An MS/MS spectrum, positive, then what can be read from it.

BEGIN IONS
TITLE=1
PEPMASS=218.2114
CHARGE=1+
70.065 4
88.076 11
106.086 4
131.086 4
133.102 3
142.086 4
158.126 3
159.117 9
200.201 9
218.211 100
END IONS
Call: Ion C12H28NO2+, likely [M+H]+ of C12H27NO2; structure open. Observed at 3.4 min.

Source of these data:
Organism: Homo sapiens
MS platform: Q Exactive
Sample: extract: ethanol-water (9:1); method: C18 reverse phase, positive mode, Q Exactive; time: visit 2; treatment: baseline (normal sleep); material: stool
Study: ONR Primary - Stool
Repository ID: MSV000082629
